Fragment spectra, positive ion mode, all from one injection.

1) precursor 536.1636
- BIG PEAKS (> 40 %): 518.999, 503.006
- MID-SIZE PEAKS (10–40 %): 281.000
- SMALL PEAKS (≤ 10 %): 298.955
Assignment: Reads as siloxane background ion. This scan alone may not settle the call. Retention time: 18.5 min.

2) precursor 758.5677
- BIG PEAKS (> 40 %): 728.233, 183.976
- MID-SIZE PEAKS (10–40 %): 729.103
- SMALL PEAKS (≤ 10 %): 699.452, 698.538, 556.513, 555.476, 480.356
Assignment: Ion formula probably C42H81NO8P+. Likely class: Glycerophospholipids. Retention time: 18.7 min.

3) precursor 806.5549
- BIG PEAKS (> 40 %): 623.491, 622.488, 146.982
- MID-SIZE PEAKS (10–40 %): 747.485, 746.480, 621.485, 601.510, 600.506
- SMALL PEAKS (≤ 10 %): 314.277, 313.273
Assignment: Probably PC 36:4, C44H80NO8P, as [M+Na]+. What was isolated is the M+2 isotope of that ion. Retention time: 18.7 min.

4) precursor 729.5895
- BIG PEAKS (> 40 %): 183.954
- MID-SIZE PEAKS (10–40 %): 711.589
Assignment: Ion formula C41H82N2O6P+; adduct and structure open. This scan alone may not settle the call. Retention time: 18.8 min.

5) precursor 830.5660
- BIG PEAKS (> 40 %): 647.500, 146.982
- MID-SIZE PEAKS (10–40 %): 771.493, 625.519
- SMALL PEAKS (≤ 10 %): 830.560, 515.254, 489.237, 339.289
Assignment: C46H82NNaO8P+; most likely C46H82NO8P as [M+Na]+. No structure assigned. Likely class: Glycerophospholipids. Retention time: 18.8 min.
Peak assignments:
830.560 C46H82NNaO8P+ precursor
771.493 C43H73NaO8P+
625.519 C41H69O4+
146.982 C2H5NaO4P+

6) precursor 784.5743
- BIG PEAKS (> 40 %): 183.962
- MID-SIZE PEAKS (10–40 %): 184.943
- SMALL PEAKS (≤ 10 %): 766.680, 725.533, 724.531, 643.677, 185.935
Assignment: Ion formula probably C44H81NO8P+. What was isolated is the M+2 isotope of that ion. Retention time: 18.9 min.

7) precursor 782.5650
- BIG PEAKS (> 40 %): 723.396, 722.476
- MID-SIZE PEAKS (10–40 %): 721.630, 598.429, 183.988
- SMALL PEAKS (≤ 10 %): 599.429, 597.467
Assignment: Ion formula C42H82NNaO8P+; adduct and structure open. This scan alone may not settle the call. Some main peaks are unassigned, so the spectrum may be mixed. Retention time: 19.0 min.

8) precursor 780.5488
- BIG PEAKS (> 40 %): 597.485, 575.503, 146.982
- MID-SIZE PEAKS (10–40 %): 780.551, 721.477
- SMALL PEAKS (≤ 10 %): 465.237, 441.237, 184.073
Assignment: C42H80NNaO8P+; most likely C42H80NO8P as [M+Na]+. No structure assigned. Likely class: Glycerophospholipids. Retention time: 19.0 min.
Peak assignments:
780.551 C42H80NNaO8P+ precursor
721.477 C39H71NaO8P+
575.503 C37H67O4+
465.237 C23H39NaO6P+
146.982 C2H5NaO4P+

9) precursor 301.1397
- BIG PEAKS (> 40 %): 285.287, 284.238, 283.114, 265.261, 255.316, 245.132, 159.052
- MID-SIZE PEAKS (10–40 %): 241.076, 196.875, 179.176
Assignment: Ion formula probably C16H22NaO4+. Another ion of the same compound would help confirm this. Retention time: 19.1 min.

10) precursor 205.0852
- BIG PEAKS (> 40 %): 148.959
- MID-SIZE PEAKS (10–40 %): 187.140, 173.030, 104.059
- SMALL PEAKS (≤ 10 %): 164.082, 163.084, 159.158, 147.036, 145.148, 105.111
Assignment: Ion formula probably C12H13O3+. This scan alone may not settle the call. Some main peaks are unassigned, so the spectrum may be mixed. Retention time: 19.2 min.

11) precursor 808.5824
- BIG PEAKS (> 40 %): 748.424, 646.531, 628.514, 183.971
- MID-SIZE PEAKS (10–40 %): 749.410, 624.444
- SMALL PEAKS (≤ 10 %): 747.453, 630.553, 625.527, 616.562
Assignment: Ion formula probably C46H83NO8P+. This scan alone may not settle the call. Some main peaks are unassigned, so the spectrum may be mixed. Retention time: 19.3 min.

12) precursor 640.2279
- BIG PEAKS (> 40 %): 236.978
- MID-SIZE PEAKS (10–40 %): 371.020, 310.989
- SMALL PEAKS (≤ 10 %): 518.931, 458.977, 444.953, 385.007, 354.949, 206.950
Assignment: Tentative formulas, best first: C30H37F3N3O7S+ (78% of fragment height). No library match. Retention time: 19.6 min.

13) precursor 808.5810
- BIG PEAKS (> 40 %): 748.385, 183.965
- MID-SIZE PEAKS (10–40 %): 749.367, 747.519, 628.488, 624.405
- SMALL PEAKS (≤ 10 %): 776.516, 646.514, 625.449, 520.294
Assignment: Ion formula probably C46H83NO8P+. This scan alone may not settle the call. Retention time: 19.6 min.

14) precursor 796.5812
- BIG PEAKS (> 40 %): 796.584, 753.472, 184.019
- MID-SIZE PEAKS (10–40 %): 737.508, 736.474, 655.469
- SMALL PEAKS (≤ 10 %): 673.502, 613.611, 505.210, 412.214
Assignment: Ion formula probably C45H83NO8P+. This scan alone may not settle the call. Some main peaks are unassigned, so the spectrum may be mixed. Retention time: 19.7 min.

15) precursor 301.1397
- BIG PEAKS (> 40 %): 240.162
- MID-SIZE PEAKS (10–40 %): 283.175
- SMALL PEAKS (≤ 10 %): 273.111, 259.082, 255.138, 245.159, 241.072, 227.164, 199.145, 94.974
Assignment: Ion formula C16H22NaO4+; adduct and structure open. Another ion of the same compound would help confirm this. Retention time: 19.9 min.

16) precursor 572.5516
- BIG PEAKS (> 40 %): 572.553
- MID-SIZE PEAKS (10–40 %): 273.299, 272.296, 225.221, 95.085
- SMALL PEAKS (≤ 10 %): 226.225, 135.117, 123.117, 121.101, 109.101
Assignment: Small ions: 135.117 C10H15+, 123.117 C9H15+, 121.101 C9H13+, 109.101 C8H13+, 95.085 C7H11+. Formula: undetermined. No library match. Retention time: 19.9 min.

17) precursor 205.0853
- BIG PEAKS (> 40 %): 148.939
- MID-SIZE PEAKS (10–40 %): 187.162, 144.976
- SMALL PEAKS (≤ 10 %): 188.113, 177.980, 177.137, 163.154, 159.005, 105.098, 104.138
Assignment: Ion formula C12H13O3+; adduct and structure open. This scan alone may not settle the call. Some main peaks are unassigned, so the spectrum may be mixed. Retention time: 20.1 min.

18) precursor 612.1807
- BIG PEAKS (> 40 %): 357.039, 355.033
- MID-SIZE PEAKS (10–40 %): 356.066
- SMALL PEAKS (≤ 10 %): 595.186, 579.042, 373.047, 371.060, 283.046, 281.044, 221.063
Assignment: Reads as siloxane background ion. This scan alone may not settle the call. Retention time: 20.3 min.

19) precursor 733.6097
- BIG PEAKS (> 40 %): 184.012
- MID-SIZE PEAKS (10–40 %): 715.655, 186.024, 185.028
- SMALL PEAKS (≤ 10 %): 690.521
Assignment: Ion formula probably C41H84N2O6P+. What was isolated is the M+2 isotope of that ion. Retention time: 20.5 min.

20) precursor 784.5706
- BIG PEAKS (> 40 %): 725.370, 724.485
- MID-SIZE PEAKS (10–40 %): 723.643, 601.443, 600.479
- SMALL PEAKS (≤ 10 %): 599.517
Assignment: Ion formula probably C42H82NNaO8P+. What was isolated is the M+2 isotope of that ion. Retention time: 20.5 min.

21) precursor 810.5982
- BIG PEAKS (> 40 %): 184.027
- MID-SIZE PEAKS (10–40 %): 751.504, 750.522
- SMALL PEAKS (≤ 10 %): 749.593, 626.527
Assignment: Ion formula probably C46H85NO8P+. Likely class: Glycerophospholipids. Retention time: 20.6 min.
Peak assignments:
184.027 C8H9O3P+•

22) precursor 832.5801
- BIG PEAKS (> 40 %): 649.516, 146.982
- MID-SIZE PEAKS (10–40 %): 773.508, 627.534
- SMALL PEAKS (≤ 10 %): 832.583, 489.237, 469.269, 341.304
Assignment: Tentatively the lipid PC 38:4 (C46H84NO8P, [M+Na]+). Retention time: 20.7 min.
Peak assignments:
832.583 C46H84NNaO8P+ precursor
773.508 C43H75NaO8P+
489.237 C25H39NaO6P+
341.304 C21H41O3+
146.982 C2H5NaO4P+

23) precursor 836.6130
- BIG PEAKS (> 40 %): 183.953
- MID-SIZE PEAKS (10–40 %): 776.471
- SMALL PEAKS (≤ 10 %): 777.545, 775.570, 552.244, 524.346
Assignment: Ion formula probably C48H87NO8P+. This scan alone may not settle the call. Some main peaks are unassigned, so the spectrum may be mixed. Retention time: 20.7 min.

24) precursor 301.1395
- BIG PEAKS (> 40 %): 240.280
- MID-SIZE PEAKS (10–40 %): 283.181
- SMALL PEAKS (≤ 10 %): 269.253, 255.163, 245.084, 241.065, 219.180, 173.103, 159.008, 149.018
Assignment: Ion formula C16H22NaO4+; adduct and structure open. Another ion of the same compound would help confirm this. Retention time: 20.7 min.

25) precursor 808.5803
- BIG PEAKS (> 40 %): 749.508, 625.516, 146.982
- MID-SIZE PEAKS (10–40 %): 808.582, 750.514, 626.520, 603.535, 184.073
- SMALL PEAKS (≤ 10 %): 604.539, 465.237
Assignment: Ion formula C44H84NNaO8P+; adduct and structure open. Likely class: Glycerophospholipids. Retention time: 20.8 min.
Peak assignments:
808.582 C44H84NNaO8P+ precursor
749.508 C41H75NaO8P+
603.535 C39H71O4+
146.982 C2H5NaO4P+

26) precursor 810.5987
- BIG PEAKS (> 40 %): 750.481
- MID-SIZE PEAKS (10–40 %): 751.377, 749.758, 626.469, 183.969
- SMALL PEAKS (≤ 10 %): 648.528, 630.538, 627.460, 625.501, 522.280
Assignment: Ion formula probably C46H85NO8P+. Some main peaks are unassigned, so the spectrum may be mixed. Retention time: 20.9 min.

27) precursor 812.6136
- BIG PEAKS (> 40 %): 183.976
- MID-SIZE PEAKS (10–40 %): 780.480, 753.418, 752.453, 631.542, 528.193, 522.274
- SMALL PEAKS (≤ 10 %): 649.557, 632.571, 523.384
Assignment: Ion formula probably C46H87NO8P+. Retention time: 21.0 min.
Peak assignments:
632.571 C37H79NO4P+

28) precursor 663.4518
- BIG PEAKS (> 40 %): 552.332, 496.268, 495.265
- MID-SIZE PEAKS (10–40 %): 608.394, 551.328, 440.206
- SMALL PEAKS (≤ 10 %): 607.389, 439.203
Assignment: [M+H]+ of C42H63O4P; best candidate, uncertain: Tris(2,4-di-tert-butylphenyl)phosphate, CC(C)(C)c1ccc(OP(=O)(Oc2ccc(C(C)(C)C)cc2C(C)(C)C)Oc2ccc(C(C)(C)C)cc2C(C)(C)C)c(C(C)(C)C)c1. Retention time: 21.0 min.

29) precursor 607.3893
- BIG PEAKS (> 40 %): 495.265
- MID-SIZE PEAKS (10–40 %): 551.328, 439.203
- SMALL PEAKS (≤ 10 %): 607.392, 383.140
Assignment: C38H56O4P+; most likely C38H55O4P as [M+H]+. No structure assigned. Likely class: Organic phosphoric acids and derivatives. Retention time: 21.0 min.
Chance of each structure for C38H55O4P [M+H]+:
0.16 CC(C)(C)c1ccc(OP(=O)(Oc2ccc(C(C)(C)C)cc2C(C)(C)C)Oc2ccc(C(C)(C)C)cc2C(C)(C)C)cc1 (in silico)
0.04 (2-tert-butylphenyl) bis(2,4-ditert-butylphenyl) phosphate, CC(C)(C)c1ccc(OP(=O)(Oc2ccccc2C(C)(C)C)Oc2ccc(C(C)(C)C)cc2C(C)(C)C)c(C(C)(C)C)c1
0.80 something else
Peak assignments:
607.392 C38H56O4P+ precursor
551.328 C34H48O4P+
495.265 C30H40O4P+
439.203 C26H32O4P+

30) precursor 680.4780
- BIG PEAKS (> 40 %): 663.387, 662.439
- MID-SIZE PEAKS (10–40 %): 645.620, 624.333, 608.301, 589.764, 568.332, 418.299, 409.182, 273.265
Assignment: Ion formula probably C42H67NO4P+. Another ion of the same compound would help confirm this. Retention time: 21.0 min.

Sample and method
Mass spectrometer: LTQ Velos ETD
Run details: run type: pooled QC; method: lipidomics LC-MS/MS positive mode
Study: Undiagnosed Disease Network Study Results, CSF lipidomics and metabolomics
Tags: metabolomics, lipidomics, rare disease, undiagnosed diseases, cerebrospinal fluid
